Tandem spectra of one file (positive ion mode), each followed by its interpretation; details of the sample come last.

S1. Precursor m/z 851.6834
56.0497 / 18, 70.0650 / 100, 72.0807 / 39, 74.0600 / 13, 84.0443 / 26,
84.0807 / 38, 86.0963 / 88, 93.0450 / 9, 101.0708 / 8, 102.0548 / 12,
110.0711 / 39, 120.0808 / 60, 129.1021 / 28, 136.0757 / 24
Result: By mass alone: 136.0757 C8H10NO+, 129.1021 C6H13N2O+, 120.0808 C8H10N+, 110.0711 C5H8N3+, 102.0548 C4H8NO2+, 101.0708 C4H9N2O+, 93.0450 C5H5N2+, 86.0963 C5H12N+, 84.0807 C5H10N+, 84.0443 C4H6NO+, 74.0600 C3H8NO+, 72.0807 C4H10N+, 70.0650 C4H8N+, 56.0497 C3H6N+. No confident formula. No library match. Retention 5.4 min.

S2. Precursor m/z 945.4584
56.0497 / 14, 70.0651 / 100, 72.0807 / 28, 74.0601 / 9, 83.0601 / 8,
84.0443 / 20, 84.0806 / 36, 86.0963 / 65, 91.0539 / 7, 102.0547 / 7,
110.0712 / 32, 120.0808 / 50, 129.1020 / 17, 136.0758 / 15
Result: By mass alone: 136.0758 C8H10NO+, 129.1020 C6H13N2O+, 120.0808 C8H10N+, 110.0712 C5H8N3+, 102.0547 C4H8NO2+, 91.0539 C7H7+, 86.0963 C5H12N+, 84.0806 C5H10N+, 84.0443 C4H6NO+, 83.0601 C4H7N2+, 74.0601 C3H8NO+, 72.0807 C4H10N+, 70.0651 C4H8N+, 56.0497 C3H6N+. No confident formula. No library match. Retention 5.4 min.

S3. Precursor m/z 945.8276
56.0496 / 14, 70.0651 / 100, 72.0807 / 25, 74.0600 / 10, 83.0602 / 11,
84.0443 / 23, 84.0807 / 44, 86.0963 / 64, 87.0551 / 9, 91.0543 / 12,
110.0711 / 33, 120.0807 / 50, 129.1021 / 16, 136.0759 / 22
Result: By mass alone: 136.0759 C8H10NO+, 129.1021 C6H13N2O+, 120.0807 C8H10N+, 110.0711 C5H8N3+, 91.0543 C7H7+, 87.0551 C3H7N2O+, 86.0963 C5H12N+, 84.0807 C5H10N+, 84.0443 C4H6NO+, 83.0602 C4H7N2+, 74.0600 C3H8NO+, 72.0807 C4H10N+, 70.0651 C4H8N+, 56.0496 C3H6N+. No confident formula. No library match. Retention 5.4 min.

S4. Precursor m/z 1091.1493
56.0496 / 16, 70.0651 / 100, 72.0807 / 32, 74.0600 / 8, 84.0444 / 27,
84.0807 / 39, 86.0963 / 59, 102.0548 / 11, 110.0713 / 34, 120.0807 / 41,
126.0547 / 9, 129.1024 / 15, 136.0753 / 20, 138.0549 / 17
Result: By mass alone: 138.0549 C7H8NO2+, 136.0753 C8H10NO+, 129.1024 C6H13N2O+, 126.0547 C6H8NO2+, 120.0807 C8H10N+, 110.0713 C5H8N3+, 102.0548 C4H8NO2+, 86.0963 C5H12N+, 84.0807 C5H10N+, 84.0444 C4H6NO+, 74.0600 C3H8NO+, 72.0807 C4H10N+, 70.0651 C4H8N+, 56.0496 C3H6N+. No confident formula. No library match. Retention 5.4 min.

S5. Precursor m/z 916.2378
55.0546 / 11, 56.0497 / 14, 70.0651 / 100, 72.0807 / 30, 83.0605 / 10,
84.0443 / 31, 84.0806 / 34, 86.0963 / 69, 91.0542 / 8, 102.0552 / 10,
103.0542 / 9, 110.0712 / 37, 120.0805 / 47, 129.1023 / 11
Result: By mass alone: 129.1023 C6H13N2O+, 120.0805 C8H10N+, 110.0712 C5H8N3+, 103.0542 C8H7+, 102.0552 C4H8NO2+, 91.0542 C7H7+, 86.0963 C5H12N+, 84.0806 C5H10N+, 84.0443 C4H6NO+, 83.0605 C4H7N2+, 72.0807 C4H10N+, 70.0651 C4H8N+, 56.0497 C3H6N+, 55.0546 C4H7+. No confident formula. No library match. Retention 5.4 min.

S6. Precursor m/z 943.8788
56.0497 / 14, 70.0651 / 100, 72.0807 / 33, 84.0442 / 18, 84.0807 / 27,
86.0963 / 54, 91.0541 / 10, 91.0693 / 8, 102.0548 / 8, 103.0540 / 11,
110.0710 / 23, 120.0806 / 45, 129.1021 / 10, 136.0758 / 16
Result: By mass alone: 136.0758 C8H10NO+, 129.1021 C6H13N2O+, 120.0806 C8H10N+, 110.0710 C5H8N3+, 103.0540 C8H7+, 102.0548 C4H8NO2+, 91.0541 C7H7+, 86.0963 C5H12N+, 84.0807 C5H10N+, 84.0442 C4H6NO+, 72.0807 C4H10N+, 70.0651 C4H8N+, 56.0497 C3H6N+. No confident formula. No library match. Retention 5.4 min.

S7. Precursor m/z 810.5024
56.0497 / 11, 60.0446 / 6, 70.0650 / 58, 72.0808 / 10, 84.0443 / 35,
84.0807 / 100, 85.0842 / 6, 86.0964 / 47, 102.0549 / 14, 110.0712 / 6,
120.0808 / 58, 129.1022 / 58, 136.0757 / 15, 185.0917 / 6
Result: By mass alone: 136.0757 C8H10NO+, 129.1022 C6H13N2O+, 120.0808 C8H10N+, 110.0712 C5H8N3+, 102.0549 C4H8NO2+, 86.0964 C5H12N+, 84.0807 C5H10N+, 84.0443 C4H6NO+, 72.0808 C4H10N+, 70.0650 C4H8N+, 60.0446 C2H6NO+, 56.0497 C3H6N+. No confident formula. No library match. Retention 5.4 min.

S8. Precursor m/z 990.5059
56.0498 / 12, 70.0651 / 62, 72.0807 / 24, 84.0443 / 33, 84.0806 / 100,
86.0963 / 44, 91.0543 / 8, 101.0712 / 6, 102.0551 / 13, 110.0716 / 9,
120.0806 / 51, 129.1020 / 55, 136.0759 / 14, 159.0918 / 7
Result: By mass alone: 159.0918 C10H11N2+, 136.0759 C8H10NO+, 129.1020 C6H13N2O+, 120.0806 C8H10N+, 110.0716 C5H8N3+, 102.0551 C4H8NO2+, 101.0712 C4H9N2O+, 91.0543 C7H7+, 86.0963 C5H12N+, 84.0806 C5H10N+, 84.0443 C4H6NO+, 72.0807 C4H10N+, 70.0651 C4H8N+, 56.0498 C3H6N+. No confident formula. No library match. Retention 5.4 min.

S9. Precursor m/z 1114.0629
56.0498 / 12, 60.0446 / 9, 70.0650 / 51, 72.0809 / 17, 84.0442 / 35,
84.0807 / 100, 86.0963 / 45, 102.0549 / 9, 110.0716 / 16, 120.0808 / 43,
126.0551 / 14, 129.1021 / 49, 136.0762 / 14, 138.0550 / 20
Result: By mass alone: 138.0550 C7H8NO2+, 129.1021 C6H13N2O+, 126.0551 C6H8NO2+, 120.0808 C8H10N+, 110.0716 C5H8N3+, 102.0549 C4H8NO2+, 86.0963 C5H12N+, 84.0807 C5H10N+, 84.0442 C4H6NO+, 72.0809 C4H10N+, 70.0650 C4H8N+, 60.0446 C2H6NO+, 56.0498 C3H6N+. No confident formula. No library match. Retention 5.4 min.

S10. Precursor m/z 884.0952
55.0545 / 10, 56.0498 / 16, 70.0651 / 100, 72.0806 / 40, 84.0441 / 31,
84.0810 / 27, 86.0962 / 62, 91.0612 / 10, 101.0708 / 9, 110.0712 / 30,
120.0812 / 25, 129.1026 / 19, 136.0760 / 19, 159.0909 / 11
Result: By mass alone: 136.0760 C8H10NO+, 129.1026 C6H13N2O+, 120.0812 C8H10N+, 110.0712 C5H8N3+, 101.0708 C4H9N2O+, 86.0962 C5H12N+, 84.0810 C5H10N+, 84.0441 C4H6NO+, 72.0806 C4H10N+, 70.0651 C4H8N+, 56.0498 C3H6N+, 55.0545 C4H7+. No confident formula. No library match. Retention 5.4 min.

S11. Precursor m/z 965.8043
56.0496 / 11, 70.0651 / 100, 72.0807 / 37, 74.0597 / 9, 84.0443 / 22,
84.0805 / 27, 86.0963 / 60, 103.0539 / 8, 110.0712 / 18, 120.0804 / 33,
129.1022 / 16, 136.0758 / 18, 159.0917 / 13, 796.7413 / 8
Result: By mass alone: 159.0917 C10H11N2+, 136.0758 C8H10NO+, 129.1022 C6H13N2O+, 120.0804 C8H10N+, 110.0712 C5H8N3+, 103.0539 C8H7+, 86.0963 C5H12N+, 84.0805 C5H10N+, 84.0443 C4H6NO+, 74.0597 C3H8NO+, 72.0807 C4H10N+, 70.0651 C4H8N+, 56.0496 C3H6N+. No confident formula. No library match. Retention 5.4 min.

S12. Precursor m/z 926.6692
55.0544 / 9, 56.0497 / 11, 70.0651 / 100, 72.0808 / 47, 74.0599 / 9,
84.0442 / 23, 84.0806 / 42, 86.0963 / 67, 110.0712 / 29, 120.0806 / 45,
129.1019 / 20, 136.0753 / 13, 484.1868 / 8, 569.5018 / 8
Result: By mass alone: 136.0753 C8H10NO+, 129.1019 C6H13N2O+, 120.0806 C8H10N+, 110.0712 C5H8N3+, 86.0963 C5H12N+, 84.0806 C5H10N+, 84.0442 C4H6NO+, 74.0599 C3H8NO+, 72.0808 C4H10N+, 70.0651 C4H8N+, 56.0497 C3H6N+, 55.0544 C4H7+. No confident formula. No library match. Retention 5.4 min.

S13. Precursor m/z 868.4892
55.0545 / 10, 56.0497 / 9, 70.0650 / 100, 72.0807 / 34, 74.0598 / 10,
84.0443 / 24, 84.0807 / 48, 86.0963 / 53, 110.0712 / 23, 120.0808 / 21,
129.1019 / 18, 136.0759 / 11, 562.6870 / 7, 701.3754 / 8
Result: By mass alone: 136.0759 C8H10NO+, 129.1019 C6H13N2O+, 120.0808 C8H10N+, 110.0712 C5H8N3+, 86.0963 C5H12N+, 84.0807 C5H10N+, 84.0443 C4H6NO+, 74.0598 C3H8NO+, 72.0807 C4H10N+, 70.0650 C4H8N+, 56.0497 C3H6N+, 55.0545 C4H7+. No confident formula. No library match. Retention 5.4 min.

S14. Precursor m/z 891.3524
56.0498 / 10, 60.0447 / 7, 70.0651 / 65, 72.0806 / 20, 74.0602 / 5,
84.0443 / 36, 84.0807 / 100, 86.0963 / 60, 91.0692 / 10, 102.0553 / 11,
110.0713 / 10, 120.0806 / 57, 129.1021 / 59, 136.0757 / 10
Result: By mass alone: 136.0757 C8H10NO+, 129.1021 C6H13N2O+, 120.0806 C8H10N+, 110.0713 C5H8N3+, 102.0553 C4H8NO2+, 86.0963 C5H12N+, 84.0807 C5H10N+, 84.0443 C4H6NO+, 74.0602 C3H8NO+, 72.0806 C4H10N+, 70.0651 C4H8N+, 60.0447 C2H6NO+, 56.0498 C3H6N+. No confident formula. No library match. Retention 5.4 min.

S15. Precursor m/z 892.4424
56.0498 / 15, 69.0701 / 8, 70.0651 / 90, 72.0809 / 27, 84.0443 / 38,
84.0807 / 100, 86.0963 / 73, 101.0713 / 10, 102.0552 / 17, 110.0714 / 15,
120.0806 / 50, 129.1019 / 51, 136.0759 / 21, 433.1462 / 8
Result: By mass alone: 136.0759 C8H10NO+, 129.1019 C6H13N2O+, 120.0806 C8H10N+, 110.0714 C5H8N3+, 102.0552 C4H8NO2+, 101.0713 C4H9N2O+, 86.0963 C5H12N+, 84.0807 C5H10N+, 84.0443 C4H6NO+, 72.0809 C4H10N+, 70.0651 C4H8N+, 69.0701 C5H9+, 56.0498 C3H6N+. No confident formula. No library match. Retention 5.4 min.

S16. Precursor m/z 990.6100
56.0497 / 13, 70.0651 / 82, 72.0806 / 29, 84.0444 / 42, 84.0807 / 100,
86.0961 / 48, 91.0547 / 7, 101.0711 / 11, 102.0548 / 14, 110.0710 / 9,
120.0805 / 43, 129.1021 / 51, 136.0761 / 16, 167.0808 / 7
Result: By mass alone: 136.0761 C8H10NO+, 129.1021 C6H13N2O+, 120.0805 C8H10N+, 110.0710 C5H8N3+, 102.0548 C4H8NO2+, 101.0711 C4H9N2O+, 86.0961 C5H12N+, 84.0807 C5H10N+, 84.0444 C4H6NO+, 72.0806 C4H10N+, 70.0651 C4H8N+, 56.0497 C3H6N+. No confident formula. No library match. Retention 5.4 min.

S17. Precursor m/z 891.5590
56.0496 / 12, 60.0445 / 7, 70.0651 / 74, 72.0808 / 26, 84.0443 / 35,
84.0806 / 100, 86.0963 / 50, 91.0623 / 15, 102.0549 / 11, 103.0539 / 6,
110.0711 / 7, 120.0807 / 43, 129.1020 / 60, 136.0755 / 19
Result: By mass alone: 136.0755 C8H10NO+, 129.1020 C6H13N2O+, 120.0807 C8H10N+, 110.0711 C5H8N3+, 103.0539 C8H7+, 102.0549 C4H8NO2+, 86.0963 C5H12N+, 84.0806 C5H10N+, 84.0443 C4H6NO+, 72.0808 C4H10N+, 70.0651 C4H8N+, 60.0445 C2H6NO+, 56.0496 C3H6N+. No confident formula. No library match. Retention 5.5 min.

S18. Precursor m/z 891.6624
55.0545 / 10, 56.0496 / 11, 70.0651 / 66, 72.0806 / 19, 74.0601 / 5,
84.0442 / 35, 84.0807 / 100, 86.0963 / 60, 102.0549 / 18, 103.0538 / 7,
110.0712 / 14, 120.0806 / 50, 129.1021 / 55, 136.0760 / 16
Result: By mass alone: 136.0760 C8H10NO+, 129.1021 C6H13N2O+, 120.0806 C8H10N+, 110.0712 C5H8N3+, 103.0538 C8H7+, 102.0549 C4H8NO2+, 86.0963 C5H12N+, 84.0807 C5H10N+, 84.0442 C4H6NO+, 74.0601 C3H8NO+, 72.0806 C4H10N+, 70.0651 C4H8N+, 56.0496 C3H6N+, 55.0545 C4H7+. No confident formula. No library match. Retention 5.5 min.

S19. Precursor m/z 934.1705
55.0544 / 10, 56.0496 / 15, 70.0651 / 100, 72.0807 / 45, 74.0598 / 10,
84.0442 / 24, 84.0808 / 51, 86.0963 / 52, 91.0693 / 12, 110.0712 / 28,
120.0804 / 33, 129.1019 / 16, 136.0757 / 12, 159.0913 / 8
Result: By mass alone: 159.0913 C10H11N2+, 136.0757 C8H10NO+, 129.1019 C6H13N2O+, 120.0804 C8H10N+, 110.0712 C5H8N3+, 86.0963 C5H12N+, 84.0808 C5H10N+, 84.0442 C4H6NO+, 74.0598 C3H8NO+, 72.0807 C4H10N+, 70.0651 C4H8N+, 56.0496 C3H6N+, 55.0544 C4H7+. No confident formula. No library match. Retention 5.5 min.

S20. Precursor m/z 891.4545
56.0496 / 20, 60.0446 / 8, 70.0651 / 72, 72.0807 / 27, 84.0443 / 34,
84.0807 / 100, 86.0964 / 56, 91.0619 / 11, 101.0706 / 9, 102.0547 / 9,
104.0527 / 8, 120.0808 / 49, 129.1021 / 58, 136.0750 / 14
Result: By mass alone: 136.0750 C8H10NO+, 129.1021 C6H13N2O+, 120.0808 C8H10N+, 102.0547 C4H8NO2+, 101.0706 C4H9N2O+, 86.0964 C5H12N+, 84.0807 C5H10N+, 84.0443 C4H6NO+, 72.0807 C4H10N+, 70.0651 C4H8N+, 60.0446 C2H6NO+, 56.0496 C3H6N+. No confident formula. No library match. Retention 5.5 min.

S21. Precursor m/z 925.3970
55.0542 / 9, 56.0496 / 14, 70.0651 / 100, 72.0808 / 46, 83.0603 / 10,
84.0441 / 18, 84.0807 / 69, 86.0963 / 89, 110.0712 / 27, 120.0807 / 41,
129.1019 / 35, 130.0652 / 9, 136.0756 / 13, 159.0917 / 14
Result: By mass alone: 159.0917 C10H11N2+, 136.0756 C8H10NO+, 130.0652 C9H8N+, 129.1019 C6H13N2O+, 120.0807 C8H10N+, 110.0712 C5H8N3+, 86.0963 C5H12N+, 84.0807 C5H10N+, 84.0441 C4H6NO+, 83.0603 C4H7N2+, 72.0808 C4H10N+, 70.0651 C4H8N+, 56.0496 C3H6N+, 55.0542 C4H7+. No confident formula. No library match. Retention 5.5 min.

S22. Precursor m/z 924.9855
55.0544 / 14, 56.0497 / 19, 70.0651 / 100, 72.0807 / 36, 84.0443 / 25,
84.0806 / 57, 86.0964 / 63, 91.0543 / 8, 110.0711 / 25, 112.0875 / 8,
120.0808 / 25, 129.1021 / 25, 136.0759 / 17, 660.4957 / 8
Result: By mass alone: 136.0759 C8H10NO+, 129.1021 C6H13N2O+, 120.0808 C8H10N+, 110.0711 C5H8N3+, 91.0543 C7H7+, 86.0964 C5H12N+, 84.0806 C5H10N+, 84.0443 C4H6NO+, 72.0807 C4H10N+, 70.0651 C4H8N+, 56.0497 C3H6N+, 55.0544 C4H7+. No confident formula. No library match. Retention 5.5 min.

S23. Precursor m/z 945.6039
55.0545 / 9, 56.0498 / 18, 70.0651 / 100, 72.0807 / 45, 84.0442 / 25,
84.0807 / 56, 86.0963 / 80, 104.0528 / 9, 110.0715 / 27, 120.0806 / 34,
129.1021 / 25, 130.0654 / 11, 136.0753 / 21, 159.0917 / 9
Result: By mass alone: 159.0917 C10H11N2+, 136.0753 C8H10NO+, 130.0654 C9H8N+, 129.1021 C6H13N2O+, 120.0806 C8H10N+, 110.0715 C5H8N3+, 86.0963 C5H12N+, 84.0807 C5H10N+, 84.0442 C4H6NO+, 72.0807 C4H10N+, 70.0651 C4H8N+, 56.0498 C3H6N+, 55.0545 C4H7+. No confident formula. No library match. Retention 5.5 min.

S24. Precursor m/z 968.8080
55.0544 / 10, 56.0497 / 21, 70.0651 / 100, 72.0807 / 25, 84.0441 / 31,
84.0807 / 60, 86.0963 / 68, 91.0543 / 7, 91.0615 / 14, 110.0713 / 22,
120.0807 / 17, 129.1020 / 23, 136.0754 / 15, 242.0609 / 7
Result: By mass alone: 136.0754 C8H10NO+, 129.1020 C6H13N2O+, 120.0807 C8H10N+, 110.0713 C5H8N3+, 91.0543 C7H7+, 86.0963 C5H12N+, 84.0807 C5H10N+, 84.0441 C4H6NO+, 72.0807 C4H10N+, 70.0651 C4H8N+, 56.0497 C3H6N+, 55.0544 C4H7+. No confident formula. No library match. Retention 5.5 min.

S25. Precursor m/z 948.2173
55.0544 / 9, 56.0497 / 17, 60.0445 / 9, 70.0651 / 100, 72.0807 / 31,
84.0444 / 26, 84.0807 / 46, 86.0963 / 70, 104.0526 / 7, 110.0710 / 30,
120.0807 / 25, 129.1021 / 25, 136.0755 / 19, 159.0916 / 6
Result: By mass alone: 159.0916 C10H11N2+, 136.0755 C8H10NO+, 129.1021 C6H13N2O+, 120.0807 C8H10N+, 110.0710 C5H8N3+, 86.0963 C5H12N+, 84.0807 C5H10N+, 84.0444 C4H6NO+, 72.0807 C4H10N+, 70.0651 C4H8N+, 60.0445 C2H6NO+, 56.0497 C3H6N+, 55.0544 C4H7+. No confident formula. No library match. Retention 5.6 min.

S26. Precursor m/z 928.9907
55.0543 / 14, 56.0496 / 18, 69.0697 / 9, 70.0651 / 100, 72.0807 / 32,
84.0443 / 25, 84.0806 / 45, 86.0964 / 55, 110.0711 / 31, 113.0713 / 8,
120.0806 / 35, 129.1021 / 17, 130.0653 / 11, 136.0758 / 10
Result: By mass alone: 136.0758 C8H10NO+, 130.0653 C9H8N+, 129.1021 C6H13N2O+, 120.0806 C8H10N+, 113.0713 C5H9N2O+, 110.0711 C5H8N3+, 86.0964 C5H12N+, 84.0806 C5H10N+, 84.0443 C4H6NO+, 72.0807 C4H10N+, 70.0651 C4H8N+, 69.0697 C5H9+, 56.0496 C3H6N+, 55.0543 C4H7+. No confident formula. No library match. Retention 5.6 min.

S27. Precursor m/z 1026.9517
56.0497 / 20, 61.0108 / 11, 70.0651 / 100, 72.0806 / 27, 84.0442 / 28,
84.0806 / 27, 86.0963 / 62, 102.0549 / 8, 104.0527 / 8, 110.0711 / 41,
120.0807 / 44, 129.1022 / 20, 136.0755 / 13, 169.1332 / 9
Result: By mass alone: 169.1332 C9H17N2O+, 136.0755 C8H10NO+, 129.1022 C6H13N2O+, 120.0807 C8H10N+, 110.0711 C5H8N3+, 102.0549 C4H8NO2+, 86.0963 C5H12N+, 84.0806 C5H10N+, 84.0442 C4H6NO+, 72.0806 C4H10N+, 70.0651 C4H8N+, 56.0497 C3H6N+. No confident formula. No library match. Retention 5.6 min.

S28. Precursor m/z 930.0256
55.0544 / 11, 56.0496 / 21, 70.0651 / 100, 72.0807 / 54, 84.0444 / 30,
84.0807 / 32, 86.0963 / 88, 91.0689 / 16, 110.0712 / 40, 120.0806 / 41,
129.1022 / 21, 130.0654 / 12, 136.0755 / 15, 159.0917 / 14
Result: By mass alone: 159.0917 C10H11N2+, 136.0755 C8H10NO+, 130.0654 C9H8N+, 129.1022 C6H13N2O+, 120.0806 C8H10N+, 110.0712 C5H8N3+, 86.0963 C5H12N+, 84.0807 C5H10N+, 84.0444 C4H6NO+, 72.0807 C4H10N+, 70.0651 C4H8N+, 56.0496 C3H6N+, 55.0544 C4H7+. No confident formula. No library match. Retention 5.6 min.

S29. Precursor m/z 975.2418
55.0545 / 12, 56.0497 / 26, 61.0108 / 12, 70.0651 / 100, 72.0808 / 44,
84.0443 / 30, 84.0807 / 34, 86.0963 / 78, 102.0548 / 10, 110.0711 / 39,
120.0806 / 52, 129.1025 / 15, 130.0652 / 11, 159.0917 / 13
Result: By mass alone: 159.0917 C10H11N2+, 130.0652 C9H8N+, 129.1025 C6H13N2O+, 120.0806 C8H10N+, 110.0711 C5H8N3+, 102.0548 C4H8NO2+, 86.0963 C5H12N+, 84.0807 C5H10N+, 84.0443 C4H6NO+, 72.0808 C4H10N+, 70.0651 C4H8N+, 56.0497 C3H6N+, 55.0545 C4H7+. No confident formula. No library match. Retention 5.6 min.

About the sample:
Species: Mus musculus
Instrument: Q Exactive
Extract: 70% methanol
Material: kidney
Genotype: wild type
Title: BAAT knockout mouse metabolome
Tags: Mouse, bile acid, BAAT
